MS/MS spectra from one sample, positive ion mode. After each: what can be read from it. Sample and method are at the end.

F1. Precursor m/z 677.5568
95.0860 (999, C7H11+), 97.1016 (855, C7H13+), 81.0704 (839, C6H9+), 83.0861 (729, C6H11+), 69.0705 (632, C5H9+), 109.1015 (604, C8H13+), 461.4713 (497), 111.1171 (435, C8H15+), 67.0549 (383, C5H7+), 123.1171 (351, C9H15+), 57.0705 (292, C4H9+), 443.4612 (260), 55.0550 (257, C4H7+), 71.0861 (199, C5H11+), 71.0500 (158, C4H7O+), 85.1016 (149, C6H13+), 125.1329 (145, C9H17+), 137.1323 (121, C10H17+)
ID: [M+H]+ of C38H76O9; a weak lead is CC(O)CC(O)CCCCCCCCCCCCCCCCCCCCCCCCCC(O)CCOC1OC(CO)C(O)C(O)C1O or something close to it. Likely class: Fatty Acyls. Estimated probability 0.54. tR 13.4 min.
Structure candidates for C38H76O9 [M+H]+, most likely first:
CC(O)CC(O)CCCCCCCCCCCCCCCCCCCCCCCCCC(O)CCOC1OC(CO)C(O)C(O)C1O, p=54%
none of these, p=46%

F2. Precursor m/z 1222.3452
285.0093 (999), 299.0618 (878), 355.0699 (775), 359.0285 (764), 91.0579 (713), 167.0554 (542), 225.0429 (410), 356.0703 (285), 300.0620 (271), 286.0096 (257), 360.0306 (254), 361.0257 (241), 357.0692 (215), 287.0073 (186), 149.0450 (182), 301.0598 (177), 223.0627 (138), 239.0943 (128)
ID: Likely siloxane background ion. Estimated probability 0.95. tR 13.6 min.

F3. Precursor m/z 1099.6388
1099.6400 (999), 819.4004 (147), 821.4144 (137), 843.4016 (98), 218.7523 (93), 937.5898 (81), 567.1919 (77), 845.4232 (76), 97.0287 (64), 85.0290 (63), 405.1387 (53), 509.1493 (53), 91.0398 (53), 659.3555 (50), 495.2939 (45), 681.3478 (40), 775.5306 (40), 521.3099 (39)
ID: Losses from the precursor: C6H10O5 to 937.5898. By mass alone: 97.0287 C5H5O2+, 85.0290 C4H5O2+. No formula scored well. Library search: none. tR 13.8 min.

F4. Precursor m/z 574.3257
313.2732 (999), 57.0706 (514, C4H9+), 71.0861 (457, C5H11+), 95.0861 (441, C7H11+), 239.2370 (400, C16H31O+), 85.1017 (340, C6H13+), 81.0705 (326, C6H9+), 109.1018 (232, C8H13+), 83.0860 (190, C6H11+), 67.0549 (179, C5H7+), 69.0705 (165, C5H9+), 303.3284 (165), 97.1016 (151, C7H13+), 123.1167 (106, C9H15+), 137.1324 (85, C10H17+), 55.0549 (77, C4H7+), 111.1173 (73, C8H15+), 257.2484 (62, C16H33O2+)
ID: Composition C25H52NO11S+; not identified further. Likely class: Glycerolipids. Estimated probability 0.98. tR 13.8 min.

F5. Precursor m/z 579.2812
353.2666 (999, C19H38NaO4+), 217.0624 (234), 217.0359 (179), 303.3266 (134), 230.9954 (92), 270.2322 (79), 364.0294 (75), 99.9996 (69), 249.0002 (69), 71.0859 (68, C5H11+), 277.1628 (68, C17H25OS+), 115.0373 (68, C3H8NaO3+), 190.9492 (67, CH3O9S+), 73.0474 (63), 341.0518 (63, C9H18NaO10S+), 176.9794 (63), 83.0357 (60)
ID: Likely the lipid SQMG 16:0 (C25H48O11S, [M+Na]+). Estimated probability 0.73. tR 14.0 min.

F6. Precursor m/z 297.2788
69.0705 (999, C5H9+), 283.0305 (812), 83.0861 (744, C6H11+), 97.1014 (621, C7H13+), 57.0706 (587, C4H9+), 81.0705 (550, C6H9+), 135.1165 (529, C10H15+), 71.0861 (525, C5H11+), 95.0862 (502, C7H11+), 121.1016 (490, C9H13+), 247.2429 (442, C18H31+ (loss of CH6O2)), 109.1017 (410, C8H13+), 107.0860 (366, C8H11+), 93.0701 (364, C7H9+), 97.0648 (313, C6H9O+), 111.1170 (311, C8H15+), 55.0549 (293, C4H7+), 149.1321 (283, C11H17+)
ID: A weak lead: FA 18:1 methyl ester, C19H36O2, [M+H]+. Estimated probability 0.63. tR 14.0 min.

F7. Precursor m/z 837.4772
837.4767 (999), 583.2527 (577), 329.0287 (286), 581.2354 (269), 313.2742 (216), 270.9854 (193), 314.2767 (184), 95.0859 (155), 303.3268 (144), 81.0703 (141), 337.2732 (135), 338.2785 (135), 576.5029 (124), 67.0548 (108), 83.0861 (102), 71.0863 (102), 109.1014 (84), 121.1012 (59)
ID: By mass alone: 121.1012 C9H13+, 109.1014 C8H13+, 95.0859 C7H11+, 83.0861 C6H11+, 81.0703 C6H9+, 67.0548 C5H7+. No formula scored well. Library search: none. tR 14.1 min.

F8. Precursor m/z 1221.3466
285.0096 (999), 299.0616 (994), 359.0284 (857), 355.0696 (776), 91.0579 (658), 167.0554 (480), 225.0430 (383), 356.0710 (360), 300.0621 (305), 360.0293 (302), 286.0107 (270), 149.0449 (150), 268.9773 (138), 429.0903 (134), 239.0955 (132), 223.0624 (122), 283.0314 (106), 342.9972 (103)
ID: Likely siloxane background ion. Estimated probability 0.95. tR 14.1 min.

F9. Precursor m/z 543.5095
270.2430 (999, C16H32NO2+), 74.0971 (336, C4H12N+), 217.2213 (192), 227.2001 (90), 88.0763 (83, C4H10NO+), 106.0863 (71, C4H12NO2+), 57.0706 (62, C4H9+), 288.2538 (61, C16H34NO3+), 95.0861 (58, C7H11+), 240.8121 (41), 291.0484 (39), 116.8804 (37), 118.9336 (36), 204.8659 (35), 189.2348 (32), 270.2708 (26)
ID: Ion C32H67N2O4+, likely [M+NH4]+ of C32H63NO4; structure open. Estimated probability 0.73. tR 14.2 min.
Structure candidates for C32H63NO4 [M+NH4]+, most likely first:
CCCCCCCCCCCCCCCC(=O)OCCN(CCO)C(=O)CCCCCCCCCCC (in silico), p=20%
none of these, p=80%

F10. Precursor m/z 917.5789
551.2661 (999, C33H35N4O4+), 503.2446 (491), 579.2603 (376, C34H35N4O5+), 552.2731 (374, C30H38N3O7+), 639.2811 (348, C36H39N4O7+), 565.2452 (294, C33H33N4O5+), 465.2309 (192, C29H29N4O2+), 607.2559 (188, C35H35N4O6+), 479.2471 (178), 521.2532 (137), 218.9889 (135), 547.2337 (121, C30H33N3O7+•), 537.2484 (116, C29H35N3O7+•), 885.5455 (114), 917.5744 (101, C56H77N4O7+ precursor), 480.2551 (86, C32H34NO3+), 491.2111 (78), 493.2557 (68)
ID: Best ion formula, uncertain: C56H77N4O7+. Estimated probability 0.54. tR 14.3 min.
Structure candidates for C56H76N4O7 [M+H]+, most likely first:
C=Cc1c(C)c2cc3nc(c4c5nc(cc6[nH]c(cc1[nH]2)c(C)c6CC)C(C)=C5C(=O)OC4(OC)C(=O)OC)C(CCC(=O)OCC=C(C)CCCC(C)CCCC(C)CCCC(C)C)C3C, p=27%
C=Cc1c2[nH]c(c1C)C=C1N=C(C(=C(O)C(=O)OC)C3=NC(=CC4=NC(=C2)C(C)=C4CC)C(C)=C3C(=O)OC)C(CCC(=O)OCC=C(C)CCCC(C)CCCC(C)CCCC(C)C)C1C, p=4%
none of these, p=69%

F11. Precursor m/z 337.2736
81.0704 (999, C6H9+), 95.0860 (994, C7H11+), 67.0549 (908, C5H7+), 337.2732 (695, C21H37O3+ precursor), 109.1014 (574, C8H13+), 69.0705 (522, C5H9+), 83.0861 (472, C6H11+), 55.0551 (405, C4H7+), 57.0342 (349, C3H5O+), 123.1171 (310, C9H15+), 93.0704 (263, C7H9+), 121.1013 (226, C9H13+), 97.1016 (211, C7H13+), 107.0858 (192, C8H11+), 263.2357 (165), 133.1014 (161, C10H13+), 57.0707 (159, C4H9+), 79.0547 (155, C6H7+)
ID: Likely the lipid MG 18:2 (C21H38O4, [M+H-H2O]+). Estimated probability 0.70. tR 14.3 min.

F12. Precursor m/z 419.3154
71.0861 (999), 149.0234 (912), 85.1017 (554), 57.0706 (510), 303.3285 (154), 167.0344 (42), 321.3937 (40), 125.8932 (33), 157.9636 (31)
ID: Formula candidates: C26H43O4+ (64% of fragment height). Top candidate: [M+H]+ of C26H42O4. If C26H43O4+: main product ions: 167.0344 C8H7O4+, 149.0234 C8H5O3+, 85.1017 C6H13+, 71.0861 C5H11+, 57.0706 C4H9+. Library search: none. tR 14.4 min.

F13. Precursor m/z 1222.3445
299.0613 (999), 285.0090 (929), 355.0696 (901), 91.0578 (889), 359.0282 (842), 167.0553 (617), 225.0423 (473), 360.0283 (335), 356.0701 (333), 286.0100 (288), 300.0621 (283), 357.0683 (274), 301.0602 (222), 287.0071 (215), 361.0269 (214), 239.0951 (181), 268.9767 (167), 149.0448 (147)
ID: Likely siloxane background ion. Estimated probability 0.95. tR 14.5 min.

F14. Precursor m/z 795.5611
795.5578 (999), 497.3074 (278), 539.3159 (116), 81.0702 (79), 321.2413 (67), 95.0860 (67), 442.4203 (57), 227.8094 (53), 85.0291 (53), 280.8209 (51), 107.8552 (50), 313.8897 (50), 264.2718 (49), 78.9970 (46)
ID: Best ion formula, uncertain: C43H80NaO11+. This scan alone may not settle the call. tR 14.5 min.

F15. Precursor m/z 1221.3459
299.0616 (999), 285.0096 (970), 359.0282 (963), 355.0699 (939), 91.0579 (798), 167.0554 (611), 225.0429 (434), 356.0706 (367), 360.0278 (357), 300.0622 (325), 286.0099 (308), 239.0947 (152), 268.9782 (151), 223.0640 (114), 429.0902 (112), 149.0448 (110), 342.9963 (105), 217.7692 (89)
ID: Likely siloxane background ion. Estimated probability 0.95. tR 14.7 min.

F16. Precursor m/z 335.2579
95.0860 (999, C7H11+), 81.0704 (941, C6H9+), 335.2577 (732, C21H35O3+ precursor), 67.0549 (730, C5H7+), 109.1015 (515, C8H13+), 93.0702 (403, C7H9+), 135.1170 (379, C10H15+), 107.0859 (330, C8H11+), 57.0342 (323, C3H5O+), 79.0548 (322, C6H7+), 121.1015 (314, C9H13+), 149.1326 (259, C11H17+), 123.1170 (198, C9H15+), 261.2210 (194), 105.0702 (164, C8H9+), 147.1172 (158, C11H15+), 133.1012 (158, C10H13+), 119.0860 (153, C9H11+)
ID: A weak lead: MG 18:3, C21H36O4, [M+H-H2O]+. Estimated probability 0.68. tR 14.8 min.

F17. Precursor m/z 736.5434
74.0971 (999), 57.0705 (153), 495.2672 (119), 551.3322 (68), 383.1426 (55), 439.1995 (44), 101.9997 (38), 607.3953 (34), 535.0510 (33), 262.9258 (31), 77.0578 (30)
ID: By mass alone: 74.0971 C4H12N+, 57.0705 C4H9+. No formula scored well. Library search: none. tR 14.9 min.

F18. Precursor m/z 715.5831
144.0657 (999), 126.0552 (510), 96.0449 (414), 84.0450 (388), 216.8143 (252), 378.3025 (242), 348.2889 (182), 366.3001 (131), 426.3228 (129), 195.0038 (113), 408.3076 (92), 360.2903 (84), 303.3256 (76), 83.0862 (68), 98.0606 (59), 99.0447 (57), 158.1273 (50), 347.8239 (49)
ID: Formula candidates: C40H79N2O8+ (75% of fragment height). If C40H79N2O8+: fragment formulas: 426.3228 C24H44NO5+, 378.3025 C23H40NO3+, 366.3001 C22H40NO3+, 360.2903 C23H38NO2+, 144.0657 C6H10NO3+, 126.0552 C6H8NO2+, 99.0447 C5H7O2+, 98.0606 C5H8NO+, 96.0449 C5H6NO+, 84.0450 C4H6NO+, 83.0862 C6H11+. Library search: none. tR 15.0 min.

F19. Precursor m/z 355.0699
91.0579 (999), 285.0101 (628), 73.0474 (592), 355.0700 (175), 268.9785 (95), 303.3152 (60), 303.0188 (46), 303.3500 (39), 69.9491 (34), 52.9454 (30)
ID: Likely siloxane background ion. Estimated probability 0.95. tR 15.1 min.

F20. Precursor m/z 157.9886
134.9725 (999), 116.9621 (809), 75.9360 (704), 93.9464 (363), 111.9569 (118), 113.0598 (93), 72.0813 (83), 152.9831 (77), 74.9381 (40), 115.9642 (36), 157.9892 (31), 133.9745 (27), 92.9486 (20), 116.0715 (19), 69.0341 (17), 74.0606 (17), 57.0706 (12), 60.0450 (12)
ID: Likely inorganic or metal-containing ion. Estimated probability 0.80. tR 15.3 min.

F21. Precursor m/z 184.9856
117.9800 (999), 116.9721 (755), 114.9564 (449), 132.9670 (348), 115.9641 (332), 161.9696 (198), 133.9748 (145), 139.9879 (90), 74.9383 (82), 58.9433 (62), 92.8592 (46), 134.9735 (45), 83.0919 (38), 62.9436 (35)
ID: Likely inorganic or metal-containing ion. Estimated probability 0.80. tR 15.3 min.

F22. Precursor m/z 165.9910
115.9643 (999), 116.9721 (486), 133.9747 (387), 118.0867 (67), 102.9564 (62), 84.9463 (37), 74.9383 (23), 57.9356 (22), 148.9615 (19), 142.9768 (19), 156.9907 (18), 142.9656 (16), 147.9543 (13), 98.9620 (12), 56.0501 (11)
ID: Likely inorganic or metal-containing ion. Estimated probability 0.80. tR 15.3 min.

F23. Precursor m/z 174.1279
174.1278 (999, C12H16N+ precursor), 132.0808 (241, C9H10N+ (loss of C3H6)), 118.9675 (111), 159.1039 (77, C11H13N+•), 118.0653 (64, C8H8N+ (loss of C4H8)), 169.0350 (53), 145.0890 (51, C10H11N+•), 146.0965 (35, C10H12N+ (loss of C2H4)), 144.0808 (25, C10H10N+ (loss of C2H6)), 158.0955 (24), 111.0318 (17), 98.9439 (15), 59.9308 (15), 57.0704 (15, C4H9+), 106.0655 (15, C7H8N+ (loss of C5H8)), 66.9533 (13)
ID: Likely 2,2,4-Trimethyl-1,2-dihydroquinoline, CC1=CC(C)(C)Nc2ccccc21 (C12H15N, [M+H]+). Likely class: Quinolines and derivatives. Estimated probability 0.86. tR 15.3 min.
Structure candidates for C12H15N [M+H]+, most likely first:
2,2,4-Trimethyl-1,2-dihydroquinoline, CC1=CC(C)(C)Nc2ccccc21, p=86%
none of these, p=14%

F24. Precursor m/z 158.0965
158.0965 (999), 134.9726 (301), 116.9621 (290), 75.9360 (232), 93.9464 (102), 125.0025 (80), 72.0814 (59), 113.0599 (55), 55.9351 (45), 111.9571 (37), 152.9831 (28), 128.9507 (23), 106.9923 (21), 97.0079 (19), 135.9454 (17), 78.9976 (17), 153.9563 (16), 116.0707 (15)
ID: No formula scored well. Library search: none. tR 15.3 min.

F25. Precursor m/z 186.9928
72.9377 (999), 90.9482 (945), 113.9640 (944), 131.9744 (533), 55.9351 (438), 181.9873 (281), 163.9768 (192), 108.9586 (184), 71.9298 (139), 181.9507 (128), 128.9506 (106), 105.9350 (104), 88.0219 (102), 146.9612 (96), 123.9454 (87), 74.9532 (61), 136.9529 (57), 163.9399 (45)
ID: Likely inorganic or metal-containing ion. Estimated probability 0.80. tR 15.6 min.

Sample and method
Source: Chlorogloeopsis fritschii PCC 6912
MS platform: Q Exactive HF
Sample: extract: 80% methanol; material: cell pellet; setting: shaking flask culture
Dataset: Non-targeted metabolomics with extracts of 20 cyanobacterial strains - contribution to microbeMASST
